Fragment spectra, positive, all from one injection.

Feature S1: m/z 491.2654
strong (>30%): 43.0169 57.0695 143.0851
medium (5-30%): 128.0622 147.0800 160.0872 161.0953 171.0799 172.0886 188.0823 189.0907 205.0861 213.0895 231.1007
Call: Likely formula C27H38O8 ([M+H]+, ion C27H39O8+). It comes off at 258 s.
Peaks: 43.0169 = C2H3O+; 57.0695 = C4H9+; 128.0622 = C10H8+•; 143.0851 = C11H11+; 147.0800 = C10H11O+; 160.0872 = C11H12O+•; 161.0953 = C11H13O+; 171.0799 = C12H11O+; 172.0886 = C12H12O+•; 188.0823 = C12H12O2+•; 189.0907 = C12H13O2+; 205.0861 = C12H13O3+; 213.0895 = C14H13O2+; 231.1007 = C14H15O3+

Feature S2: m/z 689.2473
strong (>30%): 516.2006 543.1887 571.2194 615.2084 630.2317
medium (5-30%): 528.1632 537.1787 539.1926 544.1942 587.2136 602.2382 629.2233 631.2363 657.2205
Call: Ranked ion formulas (unconfirmed): C38H38N2NaO9+, score 0.15. Precursor loses CH4O to 657.2205, C2H4O2 to 629.2233, C6H10O4 to 543.1887. It comes off at 260 s.

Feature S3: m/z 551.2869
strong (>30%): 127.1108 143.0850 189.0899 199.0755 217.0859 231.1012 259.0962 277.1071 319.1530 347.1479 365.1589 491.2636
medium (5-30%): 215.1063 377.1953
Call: Tentative composition C29H43O10+. It comes off at 260 s.
Peaks: 127.1108 = C8H15O+; 143.0850 = C11H11+; 189.0899 = C12H13O2+; 199.0755 = C13H11O2+; 215.1063 = C14H15O2+; 217.0859 = C13H13O3+; 231.1012 = C14H15O3+; 259.0962 = C15H15O4+; 277.1071 = C15H17O5+; 319.1530 = C18H23O5+; 347.1479 = C19H23O6+; 365.1589 = C19H25O7+; 377.1953 = C21H29O6+; 491.2636 = C27H39O8+ (loss of C2H4O2)

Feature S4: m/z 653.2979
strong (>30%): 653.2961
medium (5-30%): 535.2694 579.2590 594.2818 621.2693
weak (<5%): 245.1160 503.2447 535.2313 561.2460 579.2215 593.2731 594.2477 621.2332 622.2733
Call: Likely formula C37H40N4O7 ([M+H]+, ion C37H41N4O7+). It comes off at 262 s.
Peaks: 245.1160 = C15H17O3+; 535.2313 = C32H31N4O4+; 561.2460 = C34H33N4O4+ (loss of C3H8O3); 579.2215 = C33H31N4O6+ (loss of C4H10O); 579.2590 = C34H35N4O5+ (loss of C3H6O2); 593.2731 = C35H37N4O5+ (loss of C2H4O2); 594.2477 = C36H36NO7+ (loss of CH5N3); 621.2693 = C36H37N4O6+ (loss of CH4O); 653.2961 = C37H41N4O7+ (precursor)

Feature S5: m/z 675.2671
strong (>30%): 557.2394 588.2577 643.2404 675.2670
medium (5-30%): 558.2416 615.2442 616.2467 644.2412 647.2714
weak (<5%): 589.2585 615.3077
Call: Precursor loses CO to 647.2714, CH4O to 643.2404, C2H4O2 to 615.2442. It comes off at 262 s.

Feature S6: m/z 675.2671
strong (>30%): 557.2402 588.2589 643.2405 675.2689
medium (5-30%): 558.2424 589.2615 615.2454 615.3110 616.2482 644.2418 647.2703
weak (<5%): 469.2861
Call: Ranked ion formulas (unconfirmed): C34H43O14+, score 0.17. Precursor loses CO to 647.2703, CH4O to 643.2405, C2H4O2 to 615.2454. It comes off at 263 s.

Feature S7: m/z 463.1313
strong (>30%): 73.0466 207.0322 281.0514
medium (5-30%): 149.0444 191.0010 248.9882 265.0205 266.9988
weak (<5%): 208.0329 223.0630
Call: Reads as siloxane background ion. It comes off at 264 s.

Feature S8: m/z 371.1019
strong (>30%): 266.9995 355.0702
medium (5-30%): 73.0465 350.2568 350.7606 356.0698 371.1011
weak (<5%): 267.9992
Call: Reads as siloxane background ion. It comes off at 265 s.

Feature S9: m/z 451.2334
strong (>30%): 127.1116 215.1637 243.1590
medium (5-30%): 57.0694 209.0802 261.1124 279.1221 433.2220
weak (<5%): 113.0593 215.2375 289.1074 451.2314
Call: Ranked ion formulas (unconfirmed): C24H35O8+, score 0.79; C25H31N4O4+, score 0.20. Top candidate: [M+H]+ of C24H34O8. If C24H35O8+: fragments: 433.2220 C24H33O7+, 289.1074 C16H17O5+, 279.1221 C15H19O5+, 261.1124 C15H17O4+, 243.1590 C13H23O4+, 215.1637 C12H23O3+, 209.0802 C11H13O4+, 127.1116 C8H15O+, 57.0694 C4H9+. Precursor loses H2O to 433.2220. It comes off at 266 s.

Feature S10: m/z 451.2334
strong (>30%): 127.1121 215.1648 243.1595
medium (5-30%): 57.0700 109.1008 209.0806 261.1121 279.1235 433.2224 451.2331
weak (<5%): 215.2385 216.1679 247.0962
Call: Ranked ion formulas (unconfirmed): C24H35O8+, score 0.67; C25H31N4O4+, score 0.29. Top candidate: [M+H]+ of C24H34O8. If C24H35O8+: fragments: 433.2224 C24H33O7+, 279.1235 C15H19O5+, 261.1121 C15H17O4+, 243.1595 C13H23O4+, 215.1648 C12H23O3+, 209.0806 C11H13O4+, 127.1121 C8H15O+, 109.1008 C8H13+, 57.0700 C4H9+. Precursor loses H2O to 433.2224. It comes off at 268 s.

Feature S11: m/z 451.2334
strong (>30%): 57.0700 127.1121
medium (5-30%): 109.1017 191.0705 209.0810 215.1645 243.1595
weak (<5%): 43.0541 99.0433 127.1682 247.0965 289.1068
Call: Ranked ion formulas (unconfirmed): C24H35O8+, score 0.77; C25H31N4O4+, score 0.21. Top candidate: [M+H]+ of C24H34O8. If C24H35O8+: peaks explained: 247.0965 C14H15O4+, 243.1595 C13H23O4+, 215.1645 C12H23O3+, 209.0810 C11H13O4+, 191.0705 C11H11O3+, 127.1121 C8H15O+, 109.1017 C8H13+, 57.0700 C4H9+. It comes off at 268 s.

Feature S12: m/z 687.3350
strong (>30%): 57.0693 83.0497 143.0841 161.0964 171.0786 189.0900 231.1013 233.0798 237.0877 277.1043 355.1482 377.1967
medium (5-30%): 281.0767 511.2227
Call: Tentative composition C35H52NaO12+. It comes off at 271 s.
Possible structures for C35H52O12 [M+Na]+ (probability): CC=C(C)C(=O)OC1C(C)=C2C(C1OC(=O)CCCCCCC)C(C)(OC(C)=O)CC(OC(=O)C(C)CC)C1(O)C2OC(=O)C1(C)O: 0.31; CC=C(C)C(=O)OC1C(C)=C2C(C1OC(=O)CCCC(C)CC)C(C)(OC(C)=O)CC(OC(=O)C(C)CC)C1(O)C2OC(=O)C1(C)O: 0.04; CC=C(C)C(=O)OC1C(C)=C2C(C1OC(=O)CCCCC)C(C)(OC(C)=O)CC(OC(=O)CCC)C1(O)C2OC2OC(C)(C)OC21C: 0.03; something else: 0.62
Peaks: 57.0693 = C4H9+; 83.0497 = C5H7O+; 143.0841 = C11H11+; 161.0964 = C11H13O+; 171.0786 = C10H12NaO+; 189.0900 = C12H13O2+; 231.1013 = C14H15O3+; 233.0798 = C13H13O4+; 237.0877 = C14H14NaO2+; 281.0767 = C15H14NaO4+; 377.1967 = C21H29O6+

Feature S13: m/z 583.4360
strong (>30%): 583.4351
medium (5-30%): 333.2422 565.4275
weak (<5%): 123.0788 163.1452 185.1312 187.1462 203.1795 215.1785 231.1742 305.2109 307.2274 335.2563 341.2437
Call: Tentative composition C37H59O5+. It comes off at 274 s.
Peaks: 185.1312 = C14H17+; 187.1462 = C14H19+; 203.1795 = C15H23+; 215.1785 = C16H23+; 231.1742 = C16H23O+; 305.2109 = C19H29O3+; 307.2274 = C19H31O3+; 333.2422 = C21H33O3+; 335.2563 = C21H35O3+; 565.4275 = C37H57O4+ (loss of H2O); 583.4351 = C37H59O5+ (precursor)

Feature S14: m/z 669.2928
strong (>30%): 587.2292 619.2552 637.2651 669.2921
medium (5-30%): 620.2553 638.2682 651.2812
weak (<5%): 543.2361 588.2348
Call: Tentative composition C37H41N4O8+. It comes off at 278 s.
Peaks: 587.2292 = C35H31N4O5+ (loss of C2H10O3); 619.2552 = C36H35N4O6+ (loss of CH6O2); 637.2651 = C36H37N4O7+ (loss of CH4O); 651.2812 = C37H39N4O7+ (loss of H2O); 669.2921 = C37H41N4O8+ (precursor)

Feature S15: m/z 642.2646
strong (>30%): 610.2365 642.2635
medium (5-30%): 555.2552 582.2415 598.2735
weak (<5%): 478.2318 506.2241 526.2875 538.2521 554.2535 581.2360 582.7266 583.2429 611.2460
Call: Precursor loses CH4O to 610.2365, CO2 to 598.2735, C2H4O2 to 582.2415. It comes off at 288 s.

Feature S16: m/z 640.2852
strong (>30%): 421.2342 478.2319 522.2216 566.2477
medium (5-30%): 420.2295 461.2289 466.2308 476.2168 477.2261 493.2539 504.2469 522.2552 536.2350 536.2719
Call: Precursor loses C6H10O5 to 478.2319. It comes off at 305 s.

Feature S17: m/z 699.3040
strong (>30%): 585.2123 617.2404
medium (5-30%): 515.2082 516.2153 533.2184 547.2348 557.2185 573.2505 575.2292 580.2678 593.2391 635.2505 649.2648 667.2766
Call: Likely formula C38H42N4O9 ([M+H]+, ion C38H43N4O9+). Likely class: Tetrapyrroles and derivatives. It comes off at 307 s.
Peaks: 593.2391 = C34H33N4O6+; 617.2404 = C36H33N4O6+ (loss of C2H10O3); 635.2505 = C36H35N4O7+ (loss of C2H8O2); 649.2648 = C37H37N4O7+ (loss of CH6O2); 667.2766 = C37H39N4O8+ (loss of CH4O)

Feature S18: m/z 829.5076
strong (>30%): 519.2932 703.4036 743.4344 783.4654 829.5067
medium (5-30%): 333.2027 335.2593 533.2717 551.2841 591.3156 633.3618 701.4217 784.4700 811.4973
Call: Precursor loses H2O to 811.4973, C2H6O to 783.4654. It comes off at 309 s.

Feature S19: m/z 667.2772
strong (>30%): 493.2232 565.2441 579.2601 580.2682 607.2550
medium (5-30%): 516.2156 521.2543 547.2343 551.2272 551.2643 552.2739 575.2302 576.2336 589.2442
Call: Likely formula C37H38N4O8 ([M+H]+, ion C37H39N4O8+). A better scan would help confirm this. It comes off at 310 s.
Peaks: 516.2156 = C34H30NO4+; 551.2272 = C32H31N4O5+; 552.2739 = C35H38NO5+; 565.2441 = C33H33N4O5+; 575.2302 = C34H31N4O5+ (loss of C3H8O3); 579.2601 = C34H35N4O5+ (loss of C3H4O3); 580.2682 = C36H38NO6+ (loss of CHN3O2); 589.2442 = C35H33N4O5+ (loss of C2H6O3); 607.2550 = C35H35N4O6+ (loss of C2H4O2)

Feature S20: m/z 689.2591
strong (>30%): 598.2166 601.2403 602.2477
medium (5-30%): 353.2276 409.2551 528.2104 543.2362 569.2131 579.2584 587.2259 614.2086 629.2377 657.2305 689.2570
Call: Ranked ion formulas (unconfirmed): C38H41O12+, score 0.22. Precursor loses CH4O to 657.2305, C2H4O2 to 629.2377. It comes off at 311 s.

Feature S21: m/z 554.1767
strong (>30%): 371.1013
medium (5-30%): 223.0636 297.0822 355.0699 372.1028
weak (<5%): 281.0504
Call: Reads as siloxane background ion. It comes off at 315 s.

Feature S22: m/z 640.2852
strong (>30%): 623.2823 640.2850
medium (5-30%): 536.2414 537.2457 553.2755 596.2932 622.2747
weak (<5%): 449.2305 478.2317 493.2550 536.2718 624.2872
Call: Ranked ion formulas (unconfirmed): C31H47NO11P+, score 0.74; C33H42N3O10+, score 0.22. Top candidate: [M+H]+ of C31H46NO11P. If C31H47NO11P+: main product ions: 622.2747 C31H45NO10P+, 596.2932 C30H47NO9P+, 536.2414 C27H39NO8P+. It comes off at 316 s.

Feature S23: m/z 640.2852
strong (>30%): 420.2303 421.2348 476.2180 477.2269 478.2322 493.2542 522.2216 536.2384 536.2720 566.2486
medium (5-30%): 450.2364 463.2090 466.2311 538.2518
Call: Precursor loses C6H10O5 to 478.2322. It comes off at 316 s.

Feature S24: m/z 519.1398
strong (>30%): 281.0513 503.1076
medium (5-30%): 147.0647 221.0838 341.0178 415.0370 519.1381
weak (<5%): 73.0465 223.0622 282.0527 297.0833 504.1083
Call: Reads as siloxane background ion. It comes off at 318 s.

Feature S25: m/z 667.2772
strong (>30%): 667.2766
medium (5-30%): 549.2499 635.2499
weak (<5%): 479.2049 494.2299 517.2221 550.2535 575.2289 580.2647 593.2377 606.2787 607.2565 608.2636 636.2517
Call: Likely formula C37H38N4O8 ([M+H]+, ion C37H39N4O8+). Likely class: Tetrapyrroles and derivatives. It comes off at 320 s.
Peaks: 575.2289 = C34H31N4O5+ (loss of C3H8O3); 593.2377 = C34H33N4O6+ (loss of C3H6O2); 607.2565 = C35H35N4O6+ (loss of C2H4O2); 635.2499 = C36H35N4O7+ (loss of CH4O); 667.2766 = C37H39N4O8+ (precursor)

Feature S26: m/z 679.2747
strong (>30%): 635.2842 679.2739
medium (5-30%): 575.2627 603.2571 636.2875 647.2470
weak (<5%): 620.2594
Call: Tentative composition C36H40N4NaO8+. It comes off at 323 s.
Possible structures for C36H40N4O8 [M+Na]+ (probability): Cc1c2[nH]c(c1CCC(=O)O)C=c1[nH]c(c(CCC(=O)O)c1C)=Cc1[nH]c(c(CCC(=O)O)c1C)C=c1[nH]c(c(CCC(=O)O)c1C)=C2: 0.08; CCc1c(C)c2cc3[nH]c(cc4nc(c(CC(=O)OC)c5nc(cc1[nH]2)C(C)=C5C(=O)OC)C(CCC(=O)OC)C4C)c(C)c3C(=O)O: 0.04; something else: 0.88
Peaks: 635.2842 = C35H40N4NaO6+ (loss of CO2); 647.2470 = C35H36N4NaO7+ (loss of CH4O); 679.2739 = C36H40N4NaO8+ (precursor)

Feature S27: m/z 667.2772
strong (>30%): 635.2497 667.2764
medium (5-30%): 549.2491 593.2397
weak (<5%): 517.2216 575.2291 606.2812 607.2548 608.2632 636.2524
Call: Likely formula C37H38N4O8 ([M+H]+, ion C37H39N4O8+). Likely class: Tetrapyrroles and derivatives. It comes off at 323 s.
Peaks: 575.2291 = C34H31N4O5+ (loss of C3H8O3); 593.2397 = C34H33N4O6+ (loss of C3H6O2); 607.2548 = C35H35N4O6+ (loss of C2H4O2); 635.2497 = C36H35N4O7+ (loss of CH4O); 667.2764 = C37H39N4O8+ (precursor)

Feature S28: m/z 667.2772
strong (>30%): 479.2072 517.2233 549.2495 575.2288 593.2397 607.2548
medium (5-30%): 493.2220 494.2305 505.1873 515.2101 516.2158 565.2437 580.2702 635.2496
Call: Likely formula C37H38N4O8 ([M+H]+, ion C37H39N4O8+). A better scan would help confirm this. It comes off at 323 s.
Peaks: 516.2158 = C34H30NO4+; 565.2437 = C33H33N4O5+; 575.2288 = C34H31N4O5+ (loss of C3H8O3); 580.2702 = C36H38NO6+ (loss of CHN3O2); 593.2397 = C34H33N4O6+ (loss of C3H6O2); 607.2548 = C35H35N4O6+ (loss of C2H4O2); 635.2496 = C36H35N4O7+ (loss of CH4O)

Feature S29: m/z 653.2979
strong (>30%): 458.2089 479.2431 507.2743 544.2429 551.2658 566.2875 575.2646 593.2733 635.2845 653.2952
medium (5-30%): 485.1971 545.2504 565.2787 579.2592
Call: Tentative composition C37H41N4O7+. Likely class: Tetrapyrroles and derivatives. It comes off at 353 s.
Peaks: 551.2658 = C33H35N4O4+; 565.2787 = C34H37N4O4+ (loss of C3H4O3); 575.2646 = C35H35N4O4+ (loss of C2H6O3); 579.2592 = C34H35N4O5+ (loss of C3H6O2); 593.2733 = C35H37N4O5+ (loss of C2H4O2); 635.2845 = C37H39N4O6+ (loss of H2O); 653.2952 = C37H41N4O7+ (precursor)

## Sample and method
Source: Thapsia garganica
Preparation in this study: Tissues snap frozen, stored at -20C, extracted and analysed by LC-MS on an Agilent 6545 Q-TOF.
Data set: Thapsia Chemical Defense
Accession: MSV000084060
